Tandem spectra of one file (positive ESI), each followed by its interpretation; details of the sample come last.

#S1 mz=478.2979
strong (>30%): 380.332 [C27H42N+ loss of H2O4S] 381.333 398.343 [C27H44NO+ loss of SO3]
medium (5-30%): 382.336 399.344 478.299 [precursor]
weak (<5%): 105.068 143.084 151.087 151.116 169.170 180.105 181.102 202.071 209.137 227.141 245.070 272.916 321.029 367.175 396.321 459.344
ID: Tentative composition C27H44NO4S+. RT 3.3 min.

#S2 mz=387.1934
strong (>30%): 175.016 [C6H8O4P+] 331.130 [C15H24O6P+ loss of C4H8]
medium (5-30%): 147.117 [C11H15+] 176.018 227.047 [C10H12O4P+] 231.079 [C10H16O4P+] 275.067 [C11H16O6P+] 332.132 387.192 [precursor]
weak (<5%): 129.068 147.078 173.135 175.117 181.028 193.025 232.085 276.068 313.114 355.263
ID: Tentative composition C19H32O6P+. RT 4.9 min.
Candidates for C19H31O6P [M+H]+, with the chance of each: CC(C)(C)c1ccc(OP2(=O)OCC(CO)(CO)CO2)c(C(C)(C)C)c1 (in silico), p=18%; none of these, p=82%

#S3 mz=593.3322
strong (>30%): 180.102 [C10H14NO2+] 303.170 [C17H23N2O3+]
medium (5-30%): 124.075 [C7H10NO+] 181.105 304.173 343.167 [C24H23O2+] 344.171 468.248 [C26H34N3O5+]
weak (<5%): 164.073 182.107 301.153 345.173 469.246
ID: Tentatively Urobilinogen, CCC1=C(C)C(Cc2[nH]c(Cc3[nH]c(CC4NC(=O)C(C)=C4CC)c(C)c3CCC(=O)O)c(CCC(=O)O)c2C)NC1=O or a related isomer (C33H44N4O6, [M+H]+). RT 4.5 min.
Candidates for C33H44N4O6 [M+H]+, with the chance of each: Urobilinogen, CCC1=C(C)C(Cc2[nH]c(Cc3[nH]c(CC4NC(=O)C(C)=C4CC)c(C)c3CCC(=O)O)c(CCC(=O)O)c2C)NC1=O, p=48%; CCC1=C(C)C(Cc2[nH]c(Cc3[nH]c(CC4NC(=O)C(CC)=C4C)c(C)c3CCC(=O)O)c(CCC(=O)O)c2C)NC1=O, p=6%; none of these, p=46%

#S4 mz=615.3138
strong (>30%): 202.082 313.151 325.152
medium (5-30%): 129.069 [C10H9+] 129.101 147.072 165.048 201.126 201.168 255.075 255.109 312.014 330.012 333.970 345.005 367.161 367.711 376.095 [C22H16O6+•] 457.101 462.057 523.261 [C33H35N2O4+ loss of H9N2NaO2] 615.316 [precursor]
ID: Tentative composition C33H44N4NaO6+. RT 4.5 min.
Candidates for C33H44N4O6 [M+Na]+, with the chance of each: Urobilinogen, CCC1=C(C)C(Cc2[nH]c(Cc3[nH]c(CC4NC(=O)C(C)=C4CC)c(C)c3CCC(=O)O)c(CCC(=O)O)c2C)NC1=O, p=47%; none of these, p=53%

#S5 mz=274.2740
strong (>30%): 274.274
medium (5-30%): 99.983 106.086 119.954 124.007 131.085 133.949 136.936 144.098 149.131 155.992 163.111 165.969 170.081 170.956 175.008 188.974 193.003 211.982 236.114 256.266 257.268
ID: Tentative composition C16H36NO2+. Some main peaks are unassigned, so the spectrum may be mixed. RT 4.2 min.

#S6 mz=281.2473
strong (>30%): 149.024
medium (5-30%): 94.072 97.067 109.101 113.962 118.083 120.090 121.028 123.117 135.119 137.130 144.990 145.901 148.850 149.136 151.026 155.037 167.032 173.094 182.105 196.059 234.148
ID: Tentative composition C18H33O2+. Some main peaks are unassigned, so the spectrum may be mixed. RT 8.0 min.

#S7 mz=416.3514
strong (>30%): 416.352 [precursor]
medium (5-30%): 123.121 131.084 147.116 [C11H15+] 159.115 [C12H15+] 161.133 [C12H17+] 255.210 [C19H27+] 273.222 [C19H29O+] 274.226 398.341 [C27H44NO+ loss of H2O] 399.344
weak (<5%): 105.070 [C8H9+] 107.085 [C8H11+] 114.090 [C6H12NO+] 124.110 135.117 [C10H15+] 157.102 163.136 164.117 173.131 [C13H17+] 193.056 256.210
ID: Likely Tomatidine, CC1CCC2(NC1)OC1CC3C4CCC5CC(O)CCC5(C)C4CCC3(C)C1C2C (C27H45NO2, [M+H]+). RT 3.9 min.
Candidates for C27H45NO2 [M+H]+, with the chance of each: Tomatidine, CC1CCC2(NC1)OC1CC3C4CCC5CC(O)CCC5(C)C4CCC3(C)C1C2C, p=83%; none of these, p=17%

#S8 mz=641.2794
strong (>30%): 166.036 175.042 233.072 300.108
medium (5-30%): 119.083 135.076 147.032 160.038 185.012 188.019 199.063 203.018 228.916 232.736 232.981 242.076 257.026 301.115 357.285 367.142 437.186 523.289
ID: No annotation. RT 5.7 min.

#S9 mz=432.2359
strong (>30%): 107.084 [C8H11+] 119.084 [C9H11+] 133.064 [C9H9O+] 135.080 [C9H11O+] 166.038
medium (5-30%): 91.057 98.978 120.023 120.089 129.016 138.025 144.026 151.077 158.998 169.047 175.045 185.012 189.060 203.021 233.073 234.072 353.157
ID: Tentative composition C24H34NO6+. RT 5.7 min.

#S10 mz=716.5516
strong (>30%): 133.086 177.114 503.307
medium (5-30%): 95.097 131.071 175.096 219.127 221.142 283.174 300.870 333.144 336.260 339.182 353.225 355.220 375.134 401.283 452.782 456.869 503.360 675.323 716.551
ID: Tentative composition C36H78NO12+. RT 8.8 min.

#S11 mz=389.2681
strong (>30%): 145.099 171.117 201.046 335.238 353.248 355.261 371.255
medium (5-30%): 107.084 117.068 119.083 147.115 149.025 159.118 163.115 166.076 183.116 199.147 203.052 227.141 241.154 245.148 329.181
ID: The ion is C24H37O4+. Some main peaks are unassigned, so the spectrum may be mixed. RT 3.5 min.

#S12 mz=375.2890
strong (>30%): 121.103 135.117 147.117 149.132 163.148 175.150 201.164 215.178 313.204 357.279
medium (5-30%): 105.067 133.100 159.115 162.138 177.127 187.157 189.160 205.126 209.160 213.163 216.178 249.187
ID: The ion is C24H39O3+. RT 4.4 min.

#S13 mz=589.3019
strong (>30%): 348.207 [C22H26N3O+] 464.217 465.224 [C28H33O6+] 466.229 589.301 [precursor]
medium (5-30%): 299.138 [C17H19N2O3+] 333.184 [C23H25O2+] 343.164 [C19H23N2O4+] 346.191 [C22H24N3O+] 347.196 349.207 [C14H29N4O6+] 392.195 [C23H26N3O3+] 405.204 [C26H29O4+] 406.212 [C24H28N3O3+] 407.213 421.234 422.239 447.215 [C28H31O5+] 467.235
weak (<5%): 301.154 [C17H21N2O3+] 393.199 420.226 [C25H30N3O3+]
ID: C33H41N4O6+; most likely C33H40N4O6 as [M+H]+. No structure assigned. RT 3.4 min.
Candidates for C33H40N4O6 [M+H]+, with the chance of each: CC=C1C(=CC2=NC(=Cc3[nH]c(CC4NC(=O)C(CC)=C4C)c(C)c3CCC(=O)O)C(CCC(=O)O)=C2C)NC(=O)C1C (in silico), p=13%; none of these, p=87%

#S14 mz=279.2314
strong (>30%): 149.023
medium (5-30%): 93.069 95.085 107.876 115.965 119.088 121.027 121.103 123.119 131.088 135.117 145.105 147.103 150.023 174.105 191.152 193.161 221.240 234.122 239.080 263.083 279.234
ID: Tentative composition C18H31O2+. Some main peaks are unassigned, so the spectrum may be mixed. RT 8.7 min.

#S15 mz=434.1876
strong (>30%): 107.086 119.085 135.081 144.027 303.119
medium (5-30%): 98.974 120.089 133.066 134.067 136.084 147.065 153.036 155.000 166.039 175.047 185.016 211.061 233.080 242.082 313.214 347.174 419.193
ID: By mass alone: 135.081 C9H11O+, 119.085 C9H11+, 107.086 C8H11+. RT 5.0 min.

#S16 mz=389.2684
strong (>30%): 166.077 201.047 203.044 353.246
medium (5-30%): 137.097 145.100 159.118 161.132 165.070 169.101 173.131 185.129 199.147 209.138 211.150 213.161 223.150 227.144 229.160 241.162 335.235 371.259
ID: The ion is C24H37O4+. This scan alone may not settle the call. RT 3.4 min.

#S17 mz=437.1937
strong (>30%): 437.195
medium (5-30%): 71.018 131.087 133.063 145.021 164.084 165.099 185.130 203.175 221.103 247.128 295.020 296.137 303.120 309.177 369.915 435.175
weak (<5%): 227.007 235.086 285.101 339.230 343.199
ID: The ion is C24H30NaO6+. Another ion of the same compound would help confirm this. RT 6.1 min.

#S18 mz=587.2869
strong (>30%): 299.140 [C17H19N2O3+] 300.141 587.286 [precursor]
medium (5-30%): 85.909 119.079 130.044 180.102 [C10H14NO2+] 218.143 271.150 [C12H21N3O4+•] 297.121 [C17H17N2O3+] 298.121 [C21H16NO+] 299.100 299.191 [C10H27N4O6+] 301.155 [C17H21N2O3+] 321.089 [C23H13O2+] 325.065 343.193 464.206 [C27H30NO6+] 466.211 [C29H28N3O3+] 503.198 527.272 569.282
ID: Tentative composition C33H39N4O6+. RT 3.9 min.
Candidates for C33H38N4O6 [M+H]+, with the chance of each: CC=C1C(=Cc2[nH]c(C=c3[nH]c(=CC4=NC(=O)C(CC)=C4C)c(C)c3CCC(=O)O)c(CCC(=O)O)c2C)N=C(O)C1C, p=39%; none of these, p=61%

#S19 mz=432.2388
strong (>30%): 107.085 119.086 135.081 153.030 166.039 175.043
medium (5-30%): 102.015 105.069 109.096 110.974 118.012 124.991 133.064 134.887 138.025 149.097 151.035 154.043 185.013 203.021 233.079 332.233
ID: Tentative composition C24H34NO6+. This scan alone may not settle the call. RT 5.8 min.

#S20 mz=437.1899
strong (>30%): 437.189 [precursor]
medium (5-30%): 166.036 303.118 [C15H20NaO5+]
weak (<5%): 119.015 119.085 [C9H11+] 120.087 129.014 140.025 153.029 [C9H6NaO+] 155.002 158.990 [C3H4NaO6+] 167.034 [C8H7O4+] 169.042 185.012 203.020 229.082 [C12H14NaO3+] 259.092 [C13H16NaO4+] 303.160 [C18H23O4+] 304.116 321.168 334.246 435.268
ID: Tentative composition C24H30NaO6+. This scan alone may not settle the call. RT 5.6 min.
Candidates for C24H30O6 [M+Na]+, with the chance of each: Eplerenone, COC(=O)C1CC2=CC(=O)CCC2(C)C23OC2CC2(C)C(CCC24CCC(=O)O4)C13, p=14%; Dimethyldibenzylidene sorbitol, Cc1ccc(C2OC3COC(c4ccc(C)c(C)c4)OC3C(C(O)CO)O2)cc1C, p=6%; CCc1ccc(C2OC3COC(c4ccc(CC)cc4)OC3C(C(O)CO)O2)cc1, p=3%; none of these, p=77%

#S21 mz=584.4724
strong (>30%): 133.086 [C6H13O3+] 177.112 [C8H17O4+] 371.227 [C16H35O9+]
medium (5-30%): 131.064 134.090 196.020 221.136 227.043 265.169 283.178 [C15H25NO4+•] 293.227 [C22H29+] 301.204 305.243 306.231 309.198 327.203 372.229 373.232 385.041 450.365 485.296 581.365
ID: Tentatively CCCCCCCCCCCCCCOCCOCCOCCOCCOCCOCCOCCOCCO or a related isomer (C30H62O9, [M+NH4]+). RT 9.0 min.
Candidates for C30H62O9 [M+NH4]+, with the chance of each: CCCCCCCCCCCCCCOCCOCCOCCOCCOCCOCCOCCOCCO, p=67%; none of these, p=33%

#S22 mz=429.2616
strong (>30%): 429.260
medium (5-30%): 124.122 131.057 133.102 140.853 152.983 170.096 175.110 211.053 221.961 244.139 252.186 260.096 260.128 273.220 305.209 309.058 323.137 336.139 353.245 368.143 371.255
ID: Tentative composition C24H38NaO5+. This scan alone may not settle the call. RT 3.7 min.

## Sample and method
Species: Homo sapiens
MS platform: maXis
Preparation in this study: C18 reversed-phase LC-MS/MS, positive polarity, maXis instrument.
Clinical group: inflammatory bowel disease
Material: stool
Method: C18 LC-MS/MS, positive mode, maXis
Project: IBD Biobank Stool Samples - C18-LC-MS/MS Positive Polarity
Keywords: Human, IBD, Stool
Repository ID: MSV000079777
